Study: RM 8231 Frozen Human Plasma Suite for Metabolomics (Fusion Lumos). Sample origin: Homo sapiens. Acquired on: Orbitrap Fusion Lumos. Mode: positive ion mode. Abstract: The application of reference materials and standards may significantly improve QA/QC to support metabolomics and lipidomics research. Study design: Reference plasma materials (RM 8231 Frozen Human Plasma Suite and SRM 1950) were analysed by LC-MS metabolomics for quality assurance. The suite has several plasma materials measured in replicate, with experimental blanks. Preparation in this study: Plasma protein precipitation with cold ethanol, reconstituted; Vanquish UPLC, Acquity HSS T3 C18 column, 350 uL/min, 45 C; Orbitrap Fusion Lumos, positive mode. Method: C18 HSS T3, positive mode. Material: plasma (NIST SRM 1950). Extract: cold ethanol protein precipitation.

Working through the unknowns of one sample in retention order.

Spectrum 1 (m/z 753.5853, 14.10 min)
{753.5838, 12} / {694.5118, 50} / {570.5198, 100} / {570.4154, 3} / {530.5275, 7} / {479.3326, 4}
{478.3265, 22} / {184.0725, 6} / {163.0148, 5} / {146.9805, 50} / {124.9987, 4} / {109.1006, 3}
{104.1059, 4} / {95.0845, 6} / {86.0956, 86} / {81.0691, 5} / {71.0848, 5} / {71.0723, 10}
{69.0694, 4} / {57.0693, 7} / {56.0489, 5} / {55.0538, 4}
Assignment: Probably SM 36:1;O2, C41H83N2O6P, as [M+Na]+.
Peak assignments: 55.0538: C4H7+ | 56.0489: C3H6N+ | 57.0693: C4H9+ | 69.0694: C5H9+ | 71.0848: C5H11+ | 81.0691: C6H9+ | 86.0956: C5H12N+ | 95.0845: C7H11+ | 146.9805: C2H5NaO4P+ | 478.3265: C24H49NO6P+ | 530.5275: C36H68NO+ | 694.5118: C38H74NNaO6P+ (loss of C3H9N) | 753.5838: C41H83N2NaO6P+ (precursor)

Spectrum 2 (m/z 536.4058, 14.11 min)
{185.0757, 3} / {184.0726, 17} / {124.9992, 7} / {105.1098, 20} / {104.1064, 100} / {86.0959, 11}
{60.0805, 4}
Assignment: Probably LPC O-20:1, C28H58NO6P, as [M+H]+.
Peak assignments: 60.0805: C3H10N+ | 86.0959: C5H12N+ | 104.1064: C5H14NO+ | 124.9992: C2H6O4P+ | 184.0726: C5H15NO4P+

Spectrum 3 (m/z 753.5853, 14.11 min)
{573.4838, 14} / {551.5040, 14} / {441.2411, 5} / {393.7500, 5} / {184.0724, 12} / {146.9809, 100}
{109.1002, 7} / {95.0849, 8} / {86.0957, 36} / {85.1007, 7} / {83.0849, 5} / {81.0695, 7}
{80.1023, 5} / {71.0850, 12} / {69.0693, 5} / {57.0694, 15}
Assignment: Best ion formula, uncertain: C41H83N2NaO6P+. This scan alone may not settle the call.
Peak assignments: 57.0694: C4H9+ | 69.0693: C5H9+ | 71.0850: C5H11+ | 81.0695: C6H9+ | 83.0849: C6H11+ | 85.1007: C6H13+ | 86.0957: C5H12N+ | 95.0849: C7H11+ | 109.1002: C8H13+ | 146.9809: C2H5NaO4P+

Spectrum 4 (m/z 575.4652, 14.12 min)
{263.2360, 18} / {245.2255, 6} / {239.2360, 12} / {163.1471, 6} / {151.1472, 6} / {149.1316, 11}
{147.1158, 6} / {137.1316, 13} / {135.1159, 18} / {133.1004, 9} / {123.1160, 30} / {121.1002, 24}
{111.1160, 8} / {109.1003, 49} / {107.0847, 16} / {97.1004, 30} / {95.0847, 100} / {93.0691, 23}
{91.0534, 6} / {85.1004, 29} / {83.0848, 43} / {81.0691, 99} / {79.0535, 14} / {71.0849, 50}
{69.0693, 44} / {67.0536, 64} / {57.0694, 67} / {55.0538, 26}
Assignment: Best ion formula, uncertain: C36H63O5+.
Peak assignments: 55.0538: C4H7+ | 57.0694: C4H9+ | 67.0536: C5H7+ | 69.0693: C5H9+ | 71.0849: C5H11+ | 79.0535: C6H7+ | 81.0691: C6H9+ | 83.0848: C6H11+ | 85.1004: C6H13+ | 91.0534: C7H7+ | 93.0691: C7H9+ | 95.0847: C7H11+ | 97.1004: C7H13+ | 107.0847: C8H11+ | 109.1003: C8H13+ | 111.1160: C8H15+ | 121.1002: C9H13+ | 123.1160: C9H15+ | 133.1004: C10H13+ | 135.1159: C10H15+ | 137.1316: C10H17+ | 147.1158: C11H15+ | 149.1316: C11H17+ | 151.1472: C11H19+ | 163.1471: C12H19+ | 239.2360: C16H31O+ | 245.2255: C18H29+ | 263.2360: C18H31O+

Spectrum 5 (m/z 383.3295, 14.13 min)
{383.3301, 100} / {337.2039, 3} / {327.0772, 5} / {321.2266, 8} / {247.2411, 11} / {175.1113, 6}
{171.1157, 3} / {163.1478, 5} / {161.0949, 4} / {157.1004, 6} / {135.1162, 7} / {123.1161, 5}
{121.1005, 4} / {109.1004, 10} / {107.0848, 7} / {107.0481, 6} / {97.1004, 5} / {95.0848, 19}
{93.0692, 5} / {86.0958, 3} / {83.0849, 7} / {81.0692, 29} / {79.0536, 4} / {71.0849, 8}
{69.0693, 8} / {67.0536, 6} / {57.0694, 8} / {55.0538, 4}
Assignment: Fragments with one fitting formula: 171.1157 C13H15+, 157.1004 C12H13+, 135.1162 C10H15+, 123.1161 C9H15+, 121.1005 C9H13+, 109.1004 C8H13+, 107.0848 C8H11+, 107.0481 C7H7O+, 97.1004 C7H13+, 95.0848 C7H11+, 93.0692 C7H9+, 86.0958 C5H12N+, 83.0849 C6H11+, 81.0692 C6H9+, 79.0536 C6H7+, 71.0849 C5H11+, 69.0693 C5H9+, 67.0536 C5H7+, 57.0694 C4H9+, 55.0538 C4H7+.

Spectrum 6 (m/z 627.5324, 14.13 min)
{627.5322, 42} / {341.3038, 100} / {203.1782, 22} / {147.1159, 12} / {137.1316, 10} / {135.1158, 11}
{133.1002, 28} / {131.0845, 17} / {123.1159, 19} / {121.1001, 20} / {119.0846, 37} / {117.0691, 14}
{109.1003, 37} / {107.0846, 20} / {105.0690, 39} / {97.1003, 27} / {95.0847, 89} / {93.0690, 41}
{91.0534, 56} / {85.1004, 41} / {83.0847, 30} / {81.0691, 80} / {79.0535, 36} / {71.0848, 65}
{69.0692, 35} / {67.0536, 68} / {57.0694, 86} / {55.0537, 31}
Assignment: Best ion formula, uncertain: C41H71O4+.
Peak assignments: 55.0537: C4H7+ | 57.0694: C4H9+ | 67.0536: C5H7+ | 69.0692: C5H9+ | 71.0848: C5H11+ | 79.0535: C6H7+ | 81.0691: C6H9+ | 83.0847: C6H11+ | 85.1004: C6H13+ | 91.0534: C7H7+ | 93.0690: C7H9+ | 95.0847: C7H11+ | 97.1003: C7H13+ | 105.0690: C8H9+ | 107.0846: C8H11+ | 109.1003: C8H13+ | 117.0691: C9H9+ | 119.0846: C9H11+ | 121.1001: C9H13+ | 123.1159: C9H15+ | 131.0845: C10H11+ | 133.1002: C10H13+ | 135.1158: C10H15+ | 137.1316: C10H17+ | 147.1159: C11H15+ | 203.1782: C15H23+ | 341.3038: C21H41O3+ | 627.5322: C41H71O4+ (precursor)

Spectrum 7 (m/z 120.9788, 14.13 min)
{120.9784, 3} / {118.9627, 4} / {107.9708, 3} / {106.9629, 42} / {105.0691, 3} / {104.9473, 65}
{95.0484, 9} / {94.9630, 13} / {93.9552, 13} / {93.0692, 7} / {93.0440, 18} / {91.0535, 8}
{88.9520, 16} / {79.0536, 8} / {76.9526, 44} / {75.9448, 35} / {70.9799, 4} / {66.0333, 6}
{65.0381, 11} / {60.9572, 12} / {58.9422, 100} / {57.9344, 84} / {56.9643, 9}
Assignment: Reads as inorganic or metal-containing ion.

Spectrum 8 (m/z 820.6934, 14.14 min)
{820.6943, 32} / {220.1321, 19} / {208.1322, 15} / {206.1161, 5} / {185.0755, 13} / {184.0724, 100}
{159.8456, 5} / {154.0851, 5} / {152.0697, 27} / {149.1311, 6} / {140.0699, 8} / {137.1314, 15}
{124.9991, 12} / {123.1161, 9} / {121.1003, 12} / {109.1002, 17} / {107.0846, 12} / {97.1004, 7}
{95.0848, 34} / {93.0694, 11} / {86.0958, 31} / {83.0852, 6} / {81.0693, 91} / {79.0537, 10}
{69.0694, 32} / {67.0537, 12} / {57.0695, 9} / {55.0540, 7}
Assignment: Fragments with one fitting formula: 154.0851 C8H12NO2+, 152.0697 C8H10NO2+, 149.1311 C11H17+, 140.0699 C7H10NO2+, 137.1314 C10H17+, 123.1161 C9H15+, 121.1003 C9H13+, 109.1002 C8H13+, 107.0846 C8H11+, 97.1004 C7H13+, 95.0848 C7H11+, 93.0694 C7H9+, 86.0958 C5H12N+, 83.0852 C6H11+, 81.0693 C6H9+, 79.0537 C6H7+, 69.0694 C5H9+, 67.0537 C5H7+, 57.0695 C4H9+, 55.0540 C4H7+.
